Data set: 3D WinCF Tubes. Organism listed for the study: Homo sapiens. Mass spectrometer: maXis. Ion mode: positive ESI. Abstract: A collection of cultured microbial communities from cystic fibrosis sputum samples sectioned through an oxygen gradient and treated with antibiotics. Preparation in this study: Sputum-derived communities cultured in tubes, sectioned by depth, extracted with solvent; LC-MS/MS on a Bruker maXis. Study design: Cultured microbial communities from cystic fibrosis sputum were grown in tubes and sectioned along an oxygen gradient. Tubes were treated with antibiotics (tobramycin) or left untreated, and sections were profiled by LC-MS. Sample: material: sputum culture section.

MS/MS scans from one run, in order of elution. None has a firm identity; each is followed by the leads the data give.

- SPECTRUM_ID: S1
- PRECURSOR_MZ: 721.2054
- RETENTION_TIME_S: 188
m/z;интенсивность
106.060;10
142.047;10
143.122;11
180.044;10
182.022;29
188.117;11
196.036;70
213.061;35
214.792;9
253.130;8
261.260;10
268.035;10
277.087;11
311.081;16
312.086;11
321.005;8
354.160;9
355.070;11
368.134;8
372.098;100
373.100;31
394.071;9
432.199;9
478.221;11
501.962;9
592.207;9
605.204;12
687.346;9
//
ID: Ion formula probably C32H38N6NaO8S2+. This scan alone may not settle the call.

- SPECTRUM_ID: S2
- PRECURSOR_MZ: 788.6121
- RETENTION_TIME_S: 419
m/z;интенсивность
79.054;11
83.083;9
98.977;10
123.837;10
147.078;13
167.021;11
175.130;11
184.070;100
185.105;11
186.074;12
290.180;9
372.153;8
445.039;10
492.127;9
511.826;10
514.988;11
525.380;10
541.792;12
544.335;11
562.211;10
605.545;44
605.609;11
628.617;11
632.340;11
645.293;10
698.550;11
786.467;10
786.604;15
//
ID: Ion formula probably C44H87NO8P+.

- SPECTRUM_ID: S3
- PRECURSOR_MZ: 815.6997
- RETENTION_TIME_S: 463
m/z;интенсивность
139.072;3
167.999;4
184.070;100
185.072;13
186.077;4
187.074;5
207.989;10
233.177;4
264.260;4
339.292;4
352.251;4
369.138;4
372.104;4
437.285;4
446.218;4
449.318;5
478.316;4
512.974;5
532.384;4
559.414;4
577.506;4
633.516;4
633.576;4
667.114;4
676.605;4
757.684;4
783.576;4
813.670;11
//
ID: The ion is C47H96N2O6P+.

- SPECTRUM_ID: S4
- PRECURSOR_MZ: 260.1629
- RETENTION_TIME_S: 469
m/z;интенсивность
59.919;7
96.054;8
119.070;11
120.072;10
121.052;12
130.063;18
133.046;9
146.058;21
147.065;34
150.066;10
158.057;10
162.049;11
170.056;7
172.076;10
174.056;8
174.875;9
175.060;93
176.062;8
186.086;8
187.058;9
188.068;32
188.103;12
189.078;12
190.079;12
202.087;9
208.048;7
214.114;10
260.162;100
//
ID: Ion formula probably C16H22NO2+. Some main peaks are unassigned, so the spectrum may be mixed.

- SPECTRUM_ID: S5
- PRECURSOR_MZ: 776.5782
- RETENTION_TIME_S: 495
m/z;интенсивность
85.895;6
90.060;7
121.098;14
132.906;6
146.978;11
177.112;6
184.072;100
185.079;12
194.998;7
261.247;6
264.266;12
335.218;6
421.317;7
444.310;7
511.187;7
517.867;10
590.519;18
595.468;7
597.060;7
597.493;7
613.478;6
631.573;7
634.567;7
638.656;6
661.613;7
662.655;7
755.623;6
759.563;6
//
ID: Ion formula probably C42H83NO9P+. Class: Glycerophospholipids.
Assigned peaks: m/z 444.310 C20H47NO7P+; m/z 264.266 C18H34N+; m/z 185.079 C9H13O4+

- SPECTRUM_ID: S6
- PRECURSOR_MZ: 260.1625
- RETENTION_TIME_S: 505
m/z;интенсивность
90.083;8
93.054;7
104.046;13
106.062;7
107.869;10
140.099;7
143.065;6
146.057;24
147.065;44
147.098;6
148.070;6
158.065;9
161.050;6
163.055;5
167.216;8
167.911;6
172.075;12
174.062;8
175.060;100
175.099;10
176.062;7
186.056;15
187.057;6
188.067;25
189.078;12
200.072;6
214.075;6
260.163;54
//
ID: Ion formula probably C16H22NO2+. Some main peaks are unassigned, so the spectrum may be mixed.

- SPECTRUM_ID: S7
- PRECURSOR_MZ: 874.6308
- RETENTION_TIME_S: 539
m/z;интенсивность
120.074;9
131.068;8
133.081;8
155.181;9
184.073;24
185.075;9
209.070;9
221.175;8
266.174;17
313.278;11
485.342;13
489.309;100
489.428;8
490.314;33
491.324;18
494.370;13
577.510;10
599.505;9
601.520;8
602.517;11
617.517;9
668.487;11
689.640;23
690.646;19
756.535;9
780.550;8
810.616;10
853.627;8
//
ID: Ion formula probably C51H89NO8P+.
Assigned peaks: m/z 810.616 C50H85NO5P+; m/z 780.550 C44H79NO8P+; m/z 689.640 C45H85O4+; m/z 601.520 C39H69O4+; m/z 491.324 C29H48O4P+; m/z 489.428 C32H57O3+; m/z 489.309 C29H46O4P+; m/z 266.174 C15H24NO3+; m/z 221.175 C11H25O4+

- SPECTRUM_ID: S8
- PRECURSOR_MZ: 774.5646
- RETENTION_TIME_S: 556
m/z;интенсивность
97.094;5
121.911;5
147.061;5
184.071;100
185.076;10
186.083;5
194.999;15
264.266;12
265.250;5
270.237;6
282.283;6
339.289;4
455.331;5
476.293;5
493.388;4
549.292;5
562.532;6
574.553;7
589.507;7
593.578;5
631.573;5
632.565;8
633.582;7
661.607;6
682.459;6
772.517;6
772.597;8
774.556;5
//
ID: Ion C42H81NO9P+, likely [M+H]+ of C42H80NO9P; structure open. Class: Glycerophospholipids.
Assigned peaks: m/z 774.556 C42H81NO9P+ (precursor); m/z 633.582 C41H77O4+; m/z 574.553 C38H72NO2+; m/z 493.388 C30H53O5+; m/z 476.293 C20H47NO9P+; m/z 455.331 C26H47O6+; m/z 339.289 C21H39O3+; m/z 265.250 C18H33O+; m/z 264.266 C18H34N+

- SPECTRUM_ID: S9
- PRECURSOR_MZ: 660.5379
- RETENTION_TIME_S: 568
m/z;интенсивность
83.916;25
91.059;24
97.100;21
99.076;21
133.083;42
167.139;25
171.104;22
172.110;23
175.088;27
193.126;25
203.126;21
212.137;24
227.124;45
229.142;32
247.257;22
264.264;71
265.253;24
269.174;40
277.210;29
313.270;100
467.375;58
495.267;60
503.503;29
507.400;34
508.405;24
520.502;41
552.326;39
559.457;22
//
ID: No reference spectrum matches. Formula: undetermined. Low-mass fragments fit 97.100 C7H13+.

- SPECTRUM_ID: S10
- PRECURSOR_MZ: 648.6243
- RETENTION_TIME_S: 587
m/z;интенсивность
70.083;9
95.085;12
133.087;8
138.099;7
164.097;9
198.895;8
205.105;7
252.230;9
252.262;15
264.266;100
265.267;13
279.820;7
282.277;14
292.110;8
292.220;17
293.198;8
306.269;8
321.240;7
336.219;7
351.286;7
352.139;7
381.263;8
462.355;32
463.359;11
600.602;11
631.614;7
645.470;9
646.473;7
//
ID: Probably Cer 42:2;O2, C42H81NO3, as [M+H]+.
Assigned peaks: m/z 600.602 C41H78NO+; m/z 351.286 C22H39O3+; m/z 321.240 C20H33O3+; m/z 282.277 C18H36NO+; m/z 264.266 C18H34N+; m/z 252.230 C16H30NO+; m/z 95.085 C7H11+

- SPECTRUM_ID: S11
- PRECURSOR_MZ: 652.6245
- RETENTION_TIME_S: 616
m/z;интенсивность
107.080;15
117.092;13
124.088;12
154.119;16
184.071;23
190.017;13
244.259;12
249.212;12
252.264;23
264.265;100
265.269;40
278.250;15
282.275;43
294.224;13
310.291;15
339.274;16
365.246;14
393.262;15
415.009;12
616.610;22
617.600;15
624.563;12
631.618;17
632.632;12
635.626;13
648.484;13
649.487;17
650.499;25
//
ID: Ion formula probably C41H82NO4+. Some main peaks are unassigned, so the spectrum may be mixed.

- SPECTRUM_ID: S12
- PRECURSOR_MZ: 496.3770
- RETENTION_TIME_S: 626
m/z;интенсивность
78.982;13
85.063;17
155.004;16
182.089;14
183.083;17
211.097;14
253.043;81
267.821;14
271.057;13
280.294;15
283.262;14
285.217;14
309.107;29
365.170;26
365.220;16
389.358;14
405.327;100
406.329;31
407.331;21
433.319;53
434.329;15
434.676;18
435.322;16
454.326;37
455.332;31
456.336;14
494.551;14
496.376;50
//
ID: The ion is C30H51NNaO3+. This ion alone may not settle the call. Some main peaks are unassigned, so the spectrum may be mixed.

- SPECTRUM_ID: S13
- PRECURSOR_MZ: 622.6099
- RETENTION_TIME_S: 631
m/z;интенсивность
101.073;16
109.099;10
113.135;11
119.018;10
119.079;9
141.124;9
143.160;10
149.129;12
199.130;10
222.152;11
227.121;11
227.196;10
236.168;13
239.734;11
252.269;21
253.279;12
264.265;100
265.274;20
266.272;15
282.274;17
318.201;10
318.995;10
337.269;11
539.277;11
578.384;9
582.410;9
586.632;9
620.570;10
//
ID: Probably Cer 40:1;O2, C40H79NO3, as [M+H]+. Some main peaks are unassigned, so the spectrum may be mixed.

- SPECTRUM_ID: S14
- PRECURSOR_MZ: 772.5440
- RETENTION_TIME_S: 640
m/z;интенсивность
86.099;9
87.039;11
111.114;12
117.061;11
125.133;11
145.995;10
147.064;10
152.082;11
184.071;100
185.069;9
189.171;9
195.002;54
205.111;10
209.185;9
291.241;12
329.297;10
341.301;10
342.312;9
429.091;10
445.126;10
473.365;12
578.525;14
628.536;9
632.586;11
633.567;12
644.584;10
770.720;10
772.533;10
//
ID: Tentatively the lipid PC 34:3;O (C42H78NO9P, [M+H]+). This scan alone may not settle the call.
Assigned peaks: m/z 628.536 C37H75NO4P+; m/z 473.365 C30H49O4+; m/z 341.301 C21H41O3+; m/z 147.064 C6H11O4+; m/z 125.133 C9H17+

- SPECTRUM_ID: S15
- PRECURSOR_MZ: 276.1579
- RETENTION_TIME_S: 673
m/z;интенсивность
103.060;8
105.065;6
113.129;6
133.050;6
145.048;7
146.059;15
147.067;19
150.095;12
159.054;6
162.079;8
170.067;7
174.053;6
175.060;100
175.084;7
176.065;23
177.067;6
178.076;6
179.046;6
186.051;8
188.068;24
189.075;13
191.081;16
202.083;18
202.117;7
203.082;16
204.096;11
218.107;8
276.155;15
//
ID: Ion formula probably C16H22NO3+. Some main peaks are unassigned, so the spectrum may be mixed.

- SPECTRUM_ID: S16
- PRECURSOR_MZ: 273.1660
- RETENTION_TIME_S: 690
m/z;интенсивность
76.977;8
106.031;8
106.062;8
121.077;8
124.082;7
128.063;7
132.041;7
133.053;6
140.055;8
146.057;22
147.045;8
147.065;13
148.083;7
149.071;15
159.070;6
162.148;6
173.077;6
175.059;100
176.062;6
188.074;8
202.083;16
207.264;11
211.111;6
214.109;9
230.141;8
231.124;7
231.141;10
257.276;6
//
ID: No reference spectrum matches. Formula: undetermined. Low-mass fragments fit 162.148 C8H20NO2+.

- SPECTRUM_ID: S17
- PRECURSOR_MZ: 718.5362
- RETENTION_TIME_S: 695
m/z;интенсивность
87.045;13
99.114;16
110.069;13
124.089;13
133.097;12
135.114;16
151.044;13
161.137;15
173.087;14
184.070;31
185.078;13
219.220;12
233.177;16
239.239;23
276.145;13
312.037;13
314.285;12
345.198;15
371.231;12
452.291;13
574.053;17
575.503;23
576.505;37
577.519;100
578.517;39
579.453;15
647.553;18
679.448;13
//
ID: The ion is C39H77NO8P+.

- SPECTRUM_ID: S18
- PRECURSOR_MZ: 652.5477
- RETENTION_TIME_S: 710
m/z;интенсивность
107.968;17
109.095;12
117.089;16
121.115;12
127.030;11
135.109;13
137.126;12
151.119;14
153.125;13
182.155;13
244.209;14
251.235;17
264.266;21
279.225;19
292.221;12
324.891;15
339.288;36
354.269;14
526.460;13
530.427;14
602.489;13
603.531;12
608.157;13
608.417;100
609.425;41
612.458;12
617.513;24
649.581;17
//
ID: Ion formula probably C39H74NO6+. This scan alone may not settle the call. Some main peaks are unassigned, so the spectrum may be mixed.

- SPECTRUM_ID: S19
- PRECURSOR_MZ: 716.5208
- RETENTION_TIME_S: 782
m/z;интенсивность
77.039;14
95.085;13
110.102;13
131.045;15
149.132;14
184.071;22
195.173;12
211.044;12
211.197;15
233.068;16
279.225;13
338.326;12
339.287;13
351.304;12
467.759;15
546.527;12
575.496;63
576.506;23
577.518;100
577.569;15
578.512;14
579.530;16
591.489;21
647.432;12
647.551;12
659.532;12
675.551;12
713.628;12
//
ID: Ion formula probably C39H75NO8P+. Class: Glycerophospholipids.
Assigned peaks: m/z 591.489 C37H68O3P+; m/z 578.512 C36H68NO4+; m/z 577.518 C37H69O4+; m/z 576.506 C33H71NO4P+; m/z 351.304 C26H39+; m/z 339.287 C21H39O3+; m/z 195.173 C13H23O+; m/z 149.132 C11H17+; m/z 95.085 C7H11+; m/z 77.039 C6H5+

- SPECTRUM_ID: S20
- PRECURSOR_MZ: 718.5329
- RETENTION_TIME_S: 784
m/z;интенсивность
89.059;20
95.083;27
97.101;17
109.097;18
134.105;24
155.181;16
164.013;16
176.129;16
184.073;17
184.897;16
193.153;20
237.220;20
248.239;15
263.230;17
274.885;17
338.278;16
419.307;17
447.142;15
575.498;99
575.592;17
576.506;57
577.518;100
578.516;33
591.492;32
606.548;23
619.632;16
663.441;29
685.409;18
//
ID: Ion formula probably C39H77NO8P+.
Assigned peaks: m/z 606.548 C38H72NO4+; m/z 578.516 C36H68NO4+; m/z 577.518 C37H69O4+; m/z 576.506 C33H71NO4P+; m/z 237.220 C16H29O+; m/z 176.129 C8H18NO3+; m/z 97.101 C7H13+
